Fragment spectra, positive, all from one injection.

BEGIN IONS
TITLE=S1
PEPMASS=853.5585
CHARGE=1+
81.0698 75 C6H9+
93.0698 63 C7H9+
95.0854 81 C7H11+
105.0698 34 C8H9+
107.0854 87 C8H11+
109.1011 72 C8H13+
119.0854 51 C9H11+
121.1011 94
123.1167 45 C9H15+
133.1011 55 C10H13+
135.1167 100 C10H15+
145.1010 36 C11H13+
147.1166 68 C11H15+
149.1323 74 C11H17+
159.1167 46 C12H15+
161.1322 52 C12H17+
163.1480 33 C12H19+
171.1165 33 C13H15+
173.1323 50 C13H17+
185.1323 35 C14H17+
187.1480 37 C14H19+
793.5376 48 C52H73O6+ (C2H4O2 lost)
END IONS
Ion formula probably C54H77O8+. This ion alone may not settle the call. Confidence 0.67. RT 6.2 min.

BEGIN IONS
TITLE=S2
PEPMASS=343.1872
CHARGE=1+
299.1976 100 C18H28NaO2+ (CO2 lost)
300.2010 11
325.1774 4
340.2242 3
343.1873 79 C19H28NaO4+ (precursor)
END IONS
C19H28NaO4+; most likely C19H28O4 as [M+Na]+. No structure assigned. Confidence 0.78. RT 6.2 min.

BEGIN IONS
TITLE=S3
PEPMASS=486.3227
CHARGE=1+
67.0543 19 C5H7+
69.0699 24 C5H9+
81.0698 48 C6H9+
84.0807 35
93.0697 21 C7H9+
95.0854 44 C7H11+
107.0854 28 C8H11+
109.1010 32 C8H13+
119.0854 24 C9H11+
121.1009 23
133.1012 20 C10H13+
135.1166 19 C10H15+
236.0890 25
272.1698 19
313.2732 40 C19H37O3+
349.2523 82 C25H33O+
367.2626 100 C25H35O2+
409.2726 47 C27H37O3+ (C2H7NO2 lost)
427.2833 63 C27H39O4+ (C2H5NO lost)
445.2934 57 C27H41O5+ (C2H3N lost)
467.2718 30
468.2749 41
END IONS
Ion formula probably C29H44NO5+. Confidence 0.77. RT 6.3 min.

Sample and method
Source: Alternaria
Acquired on: Q Exactive
Preparation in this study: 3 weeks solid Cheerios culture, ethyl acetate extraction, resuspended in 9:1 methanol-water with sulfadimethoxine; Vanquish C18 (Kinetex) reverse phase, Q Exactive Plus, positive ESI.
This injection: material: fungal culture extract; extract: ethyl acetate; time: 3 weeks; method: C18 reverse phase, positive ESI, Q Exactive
Dataset: Chemical and Genetic Fungal Diversity
Tags: LCMS, ALTERNARIA
